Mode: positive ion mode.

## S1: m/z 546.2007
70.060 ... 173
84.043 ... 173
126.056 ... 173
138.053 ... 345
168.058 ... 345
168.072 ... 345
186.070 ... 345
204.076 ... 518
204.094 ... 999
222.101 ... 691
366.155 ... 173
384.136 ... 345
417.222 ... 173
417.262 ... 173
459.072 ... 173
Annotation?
The ion is C20H36NO16+. A better scan would help confirm this. RT = 7.0 min

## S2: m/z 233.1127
56.044 ... 200
69.034 ... 400 = C4H5O+
74.060 ... 200 = C3H8NO+
84.042 ... 999
84.053 ... 200
84.076 ... 200
86.052 ... 200
86.065 ... 599
87.045 ... 599 = C4H7O2+
104.063 ... 200
124.076 ... 400 = C7H10NO+
130.051 ... 400 = C5H8NO3+
134.088 ... 200
146.061 ... 200
161.071 ... 200 = C9H9N2O+ (H8O4 lost)
161.082 ... 400 = C7H13O4+ (C2H4N2O lost)
162.089 ... 599
170.078 ... 200
What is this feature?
Ion C9H17N2O5+, likely [M+H]+ of C9H16N2O5; structure open. Likely class: Carboxylic acids and derivatives. A better scan would help confirm this. Confidence 0.91. RT = 7.0 min.
Candidates for C9H16N2O5 [M+H]+, with the chance of each: H-val-asp-oh, CC(C)C(N)C(=O)NC(CC(=O)O)C(=O)O, p=0.40; something else, p=0.60

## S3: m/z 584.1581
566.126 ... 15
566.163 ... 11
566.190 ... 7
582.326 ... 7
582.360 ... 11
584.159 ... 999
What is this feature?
Best ion formula, uncertain: C20H35KNO16+. Another ion of the same compound would help confirm this. RT = 7.0 min

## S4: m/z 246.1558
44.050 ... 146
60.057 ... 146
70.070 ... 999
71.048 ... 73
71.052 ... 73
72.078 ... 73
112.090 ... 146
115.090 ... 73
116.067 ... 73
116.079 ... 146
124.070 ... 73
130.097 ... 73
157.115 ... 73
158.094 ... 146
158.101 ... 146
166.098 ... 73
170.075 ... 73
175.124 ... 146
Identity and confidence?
The ion is C9H20N5O3+. A better scan would help confirm this. Some main peaks are unassigned, so the spectrum may be mixed. RT = 7.0 min

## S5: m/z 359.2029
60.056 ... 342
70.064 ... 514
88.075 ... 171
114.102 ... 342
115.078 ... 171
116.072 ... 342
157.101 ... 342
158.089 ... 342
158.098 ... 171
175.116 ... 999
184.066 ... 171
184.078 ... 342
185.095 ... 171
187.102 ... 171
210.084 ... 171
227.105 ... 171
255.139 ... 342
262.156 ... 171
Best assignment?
Small ions: 157.101 C12H13+, 88.075 C4H10NO+, 70.064 C4H8N+. Commonly read as 70.064 (proline immonium), though other structures fit. Formula: undetermined. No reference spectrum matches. RT = 7.0 min

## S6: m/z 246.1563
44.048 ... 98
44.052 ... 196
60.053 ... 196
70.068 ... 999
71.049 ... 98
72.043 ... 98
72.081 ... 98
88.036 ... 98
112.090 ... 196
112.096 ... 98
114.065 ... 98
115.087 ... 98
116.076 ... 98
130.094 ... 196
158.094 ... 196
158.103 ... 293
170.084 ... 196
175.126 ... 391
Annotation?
The ion is C9H20N5O3+. A better scan would help confirm this. Some main peaks are unassigned, so the spectrum may be mixed. RT = 7.1 min

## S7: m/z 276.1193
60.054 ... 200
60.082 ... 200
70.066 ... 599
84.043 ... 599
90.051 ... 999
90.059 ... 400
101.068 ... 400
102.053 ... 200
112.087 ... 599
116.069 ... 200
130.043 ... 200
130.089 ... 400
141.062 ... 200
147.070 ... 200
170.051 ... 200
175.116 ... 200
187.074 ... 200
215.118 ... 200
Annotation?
Best ion formula, uncertain: C10H18N3O6+. The spectrum may be mixed. RT = 7.1 min

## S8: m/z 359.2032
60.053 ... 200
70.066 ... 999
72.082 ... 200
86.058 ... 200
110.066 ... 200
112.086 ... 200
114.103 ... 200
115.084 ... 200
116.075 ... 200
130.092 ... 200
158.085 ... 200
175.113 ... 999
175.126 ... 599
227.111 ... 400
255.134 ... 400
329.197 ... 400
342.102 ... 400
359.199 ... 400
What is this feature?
Small ions: 72.082 C4H10N+, 70.066 C4H8N+. Commonly read as 70.066 (proline immonium), though other structures fit. Formula: undetermined. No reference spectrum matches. RT = 7.1 min

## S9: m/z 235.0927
44.050 ... 64 = C2H6N+
56.047 ... 127
74.059 ... 999 = C3H8NO+
88.036 ... 64
111.045 ... 64 = C6H7O2+
Which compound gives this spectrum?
Best ion formula, uncertain: C8H15N2O6+. Likely class: Carboxylic acids and derivatives. Confidence 0.78. RT = 7.1 min.
Candidates for C8H14N2O6 [M+H]+, with the chance of each: Ethylenediaminetriacetic acid, O=C(O)CNCCN(CC(=O)O)CC(=O)O, p=0.47; Thr-Asp, CC(O)C(N)C(=O)NC(CC(=O)O)C(=O)O, p=0.05; something else, p=0.48

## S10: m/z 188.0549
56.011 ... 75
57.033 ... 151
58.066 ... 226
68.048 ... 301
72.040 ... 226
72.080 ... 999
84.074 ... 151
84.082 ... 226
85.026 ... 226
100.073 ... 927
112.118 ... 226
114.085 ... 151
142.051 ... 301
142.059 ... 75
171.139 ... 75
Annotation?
The ion is C7H10NO5+. RT = 7.1 min

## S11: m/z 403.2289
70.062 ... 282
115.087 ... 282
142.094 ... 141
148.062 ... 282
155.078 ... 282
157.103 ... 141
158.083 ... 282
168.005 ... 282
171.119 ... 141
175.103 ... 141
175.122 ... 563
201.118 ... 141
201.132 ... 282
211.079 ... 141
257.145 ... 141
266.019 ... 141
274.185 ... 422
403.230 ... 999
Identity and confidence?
Mass differences fit C5H7NO3 to 274.185. Small ions: 115.087 C5H11N2O+. Formula: undetermined. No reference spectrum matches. RT = 7.1 min

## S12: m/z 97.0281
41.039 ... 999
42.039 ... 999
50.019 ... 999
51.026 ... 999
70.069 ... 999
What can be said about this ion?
The ion is C5H5O2+. May be an in-source fragment. Some main peaks are unassigned, so the spectrum may be mixed. RT = 7.1 min

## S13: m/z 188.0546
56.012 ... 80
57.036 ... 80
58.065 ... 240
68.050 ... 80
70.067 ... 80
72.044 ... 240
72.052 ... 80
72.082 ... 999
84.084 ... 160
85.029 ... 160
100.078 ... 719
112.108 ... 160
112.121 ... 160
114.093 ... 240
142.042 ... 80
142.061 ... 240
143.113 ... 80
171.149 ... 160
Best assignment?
The ion is C7H10NO5+. Some main peaks are unassigned, so the spectrum may be mixed. RT = 7.1 min

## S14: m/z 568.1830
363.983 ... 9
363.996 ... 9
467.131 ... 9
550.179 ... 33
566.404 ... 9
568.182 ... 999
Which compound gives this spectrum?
The ion is C20H35NNaO16+. Another ion of the same compound would help confirm this. RT = 7.2 min

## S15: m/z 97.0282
41.043 ... 999
42.031 ... 333
50.016 ... 999
56.052 ... 333
69.034 ... 666 = C4H5O+ (CO lost)
Identity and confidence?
Best ion formula, uncertain: C5H5O2+. May be an in-source fragment. Confidence 0.52. RT = 7.2 min

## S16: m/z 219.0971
44.051 ... 527
84.044 ... 999 = C4H6NO+
85.083 ... 60
102.054 ... 302 = C4H8NO2+
113.113 ... 60
130.054 ... 181
132.036 ... 60
132.045 ... 60
148.060 ... 302 = C5H10NO4+ (C3H5NO lost)
156.072 ... 60
Which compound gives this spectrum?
[M+H]+ of C8H14N2O5, probably CC(NC(=O)CCC(N)C(=O)O)C(=O)O. Likely class: Carboxylic acids and derivatives. Confidence 0.75. RT = 7.2 min.
Candidates for C8H14N2O5 [M+H]+, with the chance of each: CC(NC(=O)CCC(N)C(=O)O)C(=O)O, p=0.75; something else, p=0.25

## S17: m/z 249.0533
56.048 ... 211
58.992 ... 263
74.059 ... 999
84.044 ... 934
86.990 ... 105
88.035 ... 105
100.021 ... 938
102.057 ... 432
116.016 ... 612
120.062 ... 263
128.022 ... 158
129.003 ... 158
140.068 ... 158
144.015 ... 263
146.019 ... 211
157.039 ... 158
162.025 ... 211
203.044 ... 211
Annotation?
Small ions: 84.044 C4H6NO+, 74.059 C3H8NO+. Commonly read as 84.044 (glutamate or glutamine fragment), though other structures fit. Formula: undetermined. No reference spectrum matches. RT = 7.2 min

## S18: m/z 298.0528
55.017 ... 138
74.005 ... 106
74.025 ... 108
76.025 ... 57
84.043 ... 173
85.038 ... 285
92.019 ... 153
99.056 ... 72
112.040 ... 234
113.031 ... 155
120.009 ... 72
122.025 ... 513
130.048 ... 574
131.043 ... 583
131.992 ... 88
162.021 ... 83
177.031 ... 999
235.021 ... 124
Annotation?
Best ion formula, uncertain: C8H16N3O5S2+. A better scan would help confirm this. RT = 7.2 min

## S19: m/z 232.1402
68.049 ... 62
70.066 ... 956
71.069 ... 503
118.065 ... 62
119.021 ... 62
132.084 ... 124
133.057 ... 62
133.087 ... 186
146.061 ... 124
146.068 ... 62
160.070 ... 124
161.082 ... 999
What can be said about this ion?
Formula: undetermined. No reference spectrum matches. RT = 7.2 min

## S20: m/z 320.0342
95.007 ... 310
97.027 ... 310
100.079 ... 155
141.992 ... 155 = C3H5NNaO2S+
152.026 ... 155
167.032 ... 155
191.038 ... 155 = C7H11O4S+
199.005 ... 155
199.966 ... 155 = C3H6NO5S2+
201.029 ... 619 = C5H10N2NaO3S+
230.975 ... 155 = C6H8NaO4S2+ (C2H7N3O lost)
231.997 ... 155
233.002 ... 310 = C5H10N2NaO3S2+ (C3H5NO2 lost)
263.001 ... 155 = C7H12NaO5S2+ (CH3N3 lost)
263.019 ... 464
275.015 ... 999 = C7H12N2NaO4S2+ (CH3NO lost)
302.997 ... 155
What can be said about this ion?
Best ion formula, uncertain: C8H15N3NaO5S2+. Another ion of the same compound would help confirm this. Confidence 0.78. RT = 7.2 min

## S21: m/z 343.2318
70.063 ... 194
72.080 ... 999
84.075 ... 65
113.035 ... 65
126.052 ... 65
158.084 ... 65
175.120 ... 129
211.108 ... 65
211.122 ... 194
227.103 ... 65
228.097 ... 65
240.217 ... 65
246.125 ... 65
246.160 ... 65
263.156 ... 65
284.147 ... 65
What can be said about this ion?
Small ions: 72.080 C4H10N+. Formula candidates: C16H31N4O4+ (score 0.13, explains 77%). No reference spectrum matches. The spectrum may be mixed. RT = 7.2 min

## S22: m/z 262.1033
69.032 ... 46
70.068 ... 49
87.053 ... 46
97.027 ... 999
130.049 ... 88 = C5H8NO3+
136.039 ... 241 = C7H6NO2+
157.062 ... 46
185.059 ... 56
Which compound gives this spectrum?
Ion C9H16N3O6+, likely [M+H]+ of C9H15N3O6; structure open. Likely class: Carboxylic acids and derivatives. A better scan would help confirm this. Confidence 0.90. RT = 7.2 min.
Candidates for C9H15N3O6 [M+H]+, with the chance of each: NC(CCC(=O)NCC(=O)NCC(=O)O)C(=O)O, p=0.17; something else, p=0.83

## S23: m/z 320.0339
84.039 ... 179
97.027 ... 357
141.984 ... 179
141.994 ... 179 = C3H5NNaO2S+
152.031 ... 179
167.037 ... 357 = C5H11O4S+
172.102 ... 179
199.019 ... 179 = C4H11N2O3S2+
199.984 ... 357 = C7H6NO2S2+
201.015 ... 179 = C7H9N2OS2+
201.033 ... 536 = C7H9N2O3S+
201.044 ... 179
230.975 ... 179 = C6H8NaO4S2+ (C2H7N3O lost)
230.992 ... 179
232.994 ... 179
233.007 ... 357
275.017 ... 999
320.034 ... 893 = precursor
Identity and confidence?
The ion is C8H15N3NaO5S2+. Another ion of the same compound would help confirm this. Confidence 0.98. RT = 7.2 min

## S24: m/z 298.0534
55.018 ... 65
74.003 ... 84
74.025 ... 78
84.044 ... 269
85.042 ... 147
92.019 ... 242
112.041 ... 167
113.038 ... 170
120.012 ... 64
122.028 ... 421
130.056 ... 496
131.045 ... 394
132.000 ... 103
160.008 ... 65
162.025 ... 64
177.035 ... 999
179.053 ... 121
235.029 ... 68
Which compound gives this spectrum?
The ion is C8H16N3O5S2+. RT = 7.2 min

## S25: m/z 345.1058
44.048 ... 148 = C2H6N+
70.067 ... 113
110.058 ... 45
127.081 ... 535
128.070 ... 45 = C6H10NO2+
155.082 ... 90
156.063 ... 172
173.092 ... 999 = C7H13N2O3+
196.067 ... 45
217.112 ... 45
Annotation?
Ion C10H22N2O9P+, likely [M+H]+ of C10H21N2O9P; structure open. A better scan would help confirm this. Confidence 0.87. RT = 7.3 min.
Candidates for C10H21N2O9P [M+H]+, with the chance of each: NC(CCC(=O)NCCOP(=O)(O)OCC(O)CO)C(=O)O (in silico), p=0.17; something else, p=0.83

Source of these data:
Organism or sample type: Homo sapiens
Mass spectrometer: ABI Sciex 6600 TripleTOF
Study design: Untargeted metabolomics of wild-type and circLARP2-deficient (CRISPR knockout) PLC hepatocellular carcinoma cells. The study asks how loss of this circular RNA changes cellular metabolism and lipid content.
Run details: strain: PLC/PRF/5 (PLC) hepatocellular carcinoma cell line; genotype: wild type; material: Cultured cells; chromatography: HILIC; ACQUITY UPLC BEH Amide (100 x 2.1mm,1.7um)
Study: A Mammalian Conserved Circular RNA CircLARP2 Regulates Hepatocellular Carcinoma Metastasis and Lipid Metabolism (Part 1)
